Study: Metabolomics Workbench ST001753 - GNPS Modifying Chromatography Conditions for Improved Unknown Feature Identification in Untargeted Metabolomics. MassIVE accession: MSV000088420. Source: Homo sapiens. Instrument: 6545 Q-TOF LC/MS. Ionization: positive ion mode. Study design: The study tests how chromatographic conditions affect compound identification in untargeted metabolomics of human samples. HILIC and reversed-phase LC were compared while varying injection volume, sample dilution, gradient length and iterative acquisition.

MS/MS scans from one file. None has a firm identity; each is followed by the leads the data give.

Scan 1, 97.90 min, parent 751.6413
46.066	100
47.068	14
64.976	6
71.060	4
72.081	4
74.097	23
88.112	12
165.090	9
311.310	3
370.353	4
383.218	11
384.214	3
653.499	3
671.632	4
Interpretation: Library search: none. Formula: undetermined. By mass alone: 88.112 C5H14N+, 74.097 C4H12N+, 46.066 C2H8N+.

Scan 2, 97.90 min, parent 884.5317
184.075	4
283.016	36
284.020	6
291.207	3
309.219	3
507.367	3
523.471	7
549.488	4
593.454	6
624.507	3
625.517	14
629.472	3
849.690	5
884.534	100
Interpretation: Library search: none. Formula: undetermined.

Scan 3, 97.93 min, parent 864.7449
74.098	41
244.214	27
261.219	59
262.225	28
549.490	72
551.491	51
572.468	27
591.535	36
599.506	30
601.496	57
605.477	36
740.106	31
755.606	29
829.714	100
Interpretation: Main product ions: 599.506 C39H67O4+, 591.535 C38H71O4+, 261.219 C18H29O+. Tentative composition C56H98NO5+.

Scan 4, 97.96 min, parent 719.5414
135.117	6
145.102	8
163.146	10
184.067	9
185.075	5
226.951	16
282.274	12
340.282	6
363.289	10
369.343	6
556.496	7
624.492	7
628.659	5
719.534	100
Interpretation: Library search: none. Formula: undetermined. By mass alone: 145.102 C11H13+, 135.117 C10H15+.

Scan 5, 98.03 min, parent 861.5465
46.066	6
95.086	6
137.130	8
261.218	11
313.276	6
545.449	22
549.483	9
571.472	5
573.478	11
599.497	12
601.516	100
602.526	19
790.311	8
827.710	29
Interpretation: Main product ions: 601.516 C39H69O4+, 571.472 C37H63O4+, 549.483 C35H65O4+, 95.086 C7H11+. Probably PI 36:3, C45H81O13P, as [M+H]+. (p = 0.81)

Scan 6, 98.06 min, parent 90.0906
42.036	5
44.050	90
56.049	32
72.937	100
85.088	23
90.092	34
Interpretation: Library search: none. Formula: undetermined. By mass alone: 44.050 C2H6N+.

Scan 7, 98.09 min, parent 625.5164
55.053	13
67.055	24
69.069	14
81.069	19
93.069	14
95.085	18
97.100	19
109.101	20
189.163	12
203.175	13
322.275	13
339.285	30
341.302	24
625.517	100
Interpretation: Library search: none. Formula: undetermined. By mass alone: 109.101 C8H13+, 97.100 C7H13+, 81.069 C6H9+, 69.069 C5H9+, 67.055 C5H7+, 55.053 C4H7+.

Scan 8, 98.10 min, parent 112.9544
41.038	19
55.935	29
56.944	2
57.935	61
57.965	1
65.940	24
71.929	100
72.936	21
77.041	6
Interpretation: Reads as inorganic or metal-containing ion. (p = 0.80)

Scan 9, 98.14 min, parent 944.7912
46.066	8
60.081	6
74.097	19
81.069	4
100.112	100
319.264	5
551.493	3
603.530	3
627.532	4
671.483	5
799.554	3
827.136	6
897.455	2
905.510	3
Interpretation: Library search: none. Formula: undetermined. By mass alone: 100.112 C6H14N+, 74.097 C4H12N+, 60.081 C3H10N+, 46.066 C2H8N+.

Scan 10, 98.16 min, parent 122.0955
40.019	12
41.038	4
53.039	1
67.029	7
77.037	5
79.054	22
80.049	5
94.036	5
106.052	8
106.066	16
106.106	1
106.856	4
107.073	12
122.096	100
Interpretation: C8H12N+; most likely C8H11N as [M+H]+. No structure assigned. A better scan would help confirm this. (p = 0.77).
Ranked candidates for C8H11N [M+H]+: 2,4,6-Trimethylpyridine, Cc1cc(C)nc(C)c1 37%; 2,3,6-trimethylpyridine, Cc1ccc(C)c(C)n1 3%; 2,5-Xylidine, Cc1ccc(C)c(N)c1 3%; something else 57%

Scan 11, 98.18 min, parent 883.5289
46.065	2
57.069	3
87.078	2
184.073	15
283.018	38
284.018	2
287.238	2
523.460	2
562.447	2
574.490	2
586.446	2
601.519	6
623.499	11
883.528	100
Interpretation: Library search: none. Formula: undetermined. By mass alone: 57.069 C4H9+, 46.065 C2H8N+.

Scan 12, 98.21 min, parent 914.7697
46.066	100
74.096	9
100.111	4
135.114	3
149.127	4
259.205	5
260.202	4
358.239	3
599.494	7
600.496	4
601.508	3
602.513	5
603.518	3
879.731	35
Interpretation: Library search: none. Formula: undetermined. Losses from the precursor: H2O + NH3 to 879.731. By mass alone: 74.096 C4H12N+, 46.066 C2H8N+.

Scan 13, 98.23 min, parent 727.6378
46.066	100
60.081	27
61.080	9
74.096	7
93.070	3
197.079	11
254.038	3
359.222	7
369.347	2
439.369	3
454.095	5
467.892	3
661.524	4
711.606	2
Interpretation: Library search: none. Formula: undetermined. By mass alone: 74.096 C4H12N+, 60.081 C3H10N+, 46.066 C2H8N+.

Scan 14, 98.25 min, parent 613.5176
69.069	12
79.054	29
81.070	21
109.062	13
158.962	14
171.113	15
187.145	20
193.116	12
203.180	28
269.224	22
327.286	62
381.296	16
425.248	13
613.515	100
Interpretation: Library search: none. Formula: undetermined. By mass alone: 81.070 C6H9+, 79.054 C6H7+, 69.069 C5H9+.

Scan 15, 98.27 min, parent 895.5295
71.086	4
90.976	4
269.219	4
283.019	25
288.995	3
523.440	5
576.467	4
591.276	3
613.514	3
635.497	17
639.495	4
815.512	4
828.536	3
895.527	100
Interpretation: Probably PI 37:4, C46H81O13P, as [M+Na]+. (p = 0.74)

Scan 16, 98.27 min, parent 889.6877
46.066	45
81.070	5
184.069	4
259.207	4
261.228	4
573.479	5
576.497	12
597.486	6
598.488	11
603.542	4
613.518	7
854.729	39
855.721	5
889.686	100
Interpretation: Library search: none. Formula: undetermined. By mass alone: 81.070 C6H9+, 46.066 C2H8N+.

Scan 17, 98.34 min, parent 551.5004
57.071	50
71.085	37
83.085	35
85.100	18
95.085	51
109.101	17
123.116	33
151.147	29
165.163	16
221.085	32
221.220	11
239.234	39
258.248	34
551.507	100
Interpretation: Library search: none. Formula: undetermined. By mass alone: 151.147 C11H19+, 123.116 C9H15+, 109.101 C8H13+, 95.085 C7H11+, 85.100 C6H13+, 83.085 C6H11+, 71.085 C5H11+, 57.071 C4H9+.

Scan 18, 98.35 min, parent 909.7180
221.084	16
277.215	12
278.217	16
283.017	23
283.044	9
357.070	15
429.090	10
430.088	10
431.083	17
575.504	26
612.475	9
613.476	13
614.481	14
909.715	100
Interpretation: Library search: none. Formula: undetermined.

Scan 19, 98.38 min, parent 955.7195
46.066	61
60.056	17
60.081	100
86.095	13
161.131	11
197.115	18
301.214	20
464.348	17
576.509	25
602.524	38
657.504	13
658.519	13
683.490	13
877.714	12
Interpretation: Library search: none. Formula: undetermined. By mass alone: 86.095 C5H12N+, 60.081 C3H10N+, 46.066 C2H8N+.

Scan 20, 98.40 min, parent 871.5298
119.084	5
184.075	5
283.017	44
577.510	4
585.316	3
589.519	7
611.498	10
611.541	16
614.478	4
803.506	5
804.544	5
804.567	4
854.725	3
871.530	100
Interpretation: Probably PI 35:2, C44H81O13P, as [M+Na]+. (p = 0.74)

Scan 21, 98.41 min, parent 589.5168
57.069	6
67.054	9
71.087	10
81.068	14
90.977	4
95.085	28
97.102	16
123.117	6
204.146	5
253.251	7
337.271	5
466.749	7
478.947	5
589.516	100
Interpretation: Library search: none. Formula: undetermined. By mass alone: 123.117 C9H15+, 95.085 C7H11+, 71.087 C5H11+, 67.054 C5H7+, 57.069 C4H9+.

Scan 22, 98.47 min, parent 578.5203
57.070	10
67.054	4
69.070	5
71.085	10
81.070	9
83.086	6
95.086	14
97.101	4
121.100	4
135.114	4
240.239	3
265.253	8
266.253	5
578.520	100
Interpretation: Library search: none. Formula: undetermined. By mass alone: 97.101 C7H13+, 95.086 C7H11+, 83.086 C6H11+, 81.070 C6H9+, 71.085 C5H11+, 69.070 C5H9+, 67.054 C5H7+, 57.070 C4H9+.

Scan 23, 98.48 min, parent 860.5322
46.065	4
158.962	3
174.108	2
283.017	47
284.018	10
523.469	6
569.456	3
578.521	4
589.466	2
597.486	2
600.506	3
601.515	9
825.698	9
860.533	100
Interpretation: Probably PI 34:1, C43H81O13P, as [M+Na]+. The selected precursor is its M+1 isotope peak. (p = 0.85)

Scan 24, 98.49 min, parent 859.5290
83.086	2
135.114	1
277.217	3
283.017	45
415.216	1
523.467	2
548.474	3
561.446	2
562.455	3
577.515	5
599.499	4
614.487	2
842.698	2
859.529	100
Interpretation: C43H81NaO13P+; most likely C43H81O13P as [M+Na]+. No structure assigned. Class: Glycerophospholipids. (p = 0.84)

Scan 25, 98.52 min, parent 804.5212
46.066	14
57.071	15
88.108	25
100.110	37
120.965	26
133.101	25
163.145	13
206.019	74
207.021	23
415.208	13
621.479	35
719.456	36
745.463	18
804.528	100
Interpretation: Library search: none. Formula: undetermined. By mass alone: 133.101 C10H13+, 57.071 C4H9+.

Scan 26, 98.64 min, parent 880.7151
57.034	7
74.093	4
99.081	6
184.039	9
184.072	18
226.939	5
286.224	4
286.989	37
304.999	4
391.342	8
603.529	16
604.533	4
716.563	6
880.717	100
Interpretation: Tentative composition C52H99NO7P+.

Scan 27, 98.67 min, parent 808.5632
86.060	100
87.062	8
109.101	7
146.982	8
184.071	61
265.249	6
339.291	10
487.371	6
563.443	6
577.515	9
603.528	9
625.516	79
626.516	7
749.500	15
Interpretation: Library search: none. Formula: undetermined. By mass alone: 109.101 C8H13+, 86.060 C4H8NO+.

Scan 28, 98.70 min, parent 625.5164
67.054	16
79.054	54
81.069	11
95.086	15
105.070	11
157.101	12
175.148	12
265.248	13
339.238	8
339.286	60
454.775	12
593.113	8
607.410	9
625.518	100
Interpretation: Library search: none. Formula: undetermined. By mass alone: 157.101 C12H13+, 105.070 C8H9+, 95.086 C7H11+, 81.069 C6H9+, 79.054 C6H7+, 67.054 C5H7+.

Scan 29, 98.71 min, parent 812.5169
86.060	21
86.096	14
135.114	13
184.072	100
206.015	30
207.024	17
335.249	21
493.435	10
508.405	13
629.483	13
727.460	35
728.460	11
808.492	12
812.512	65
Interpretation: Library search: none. Formula: undetermined. By mass alone: 86.096 C5H12N+, 86.060 C4H8NO+.
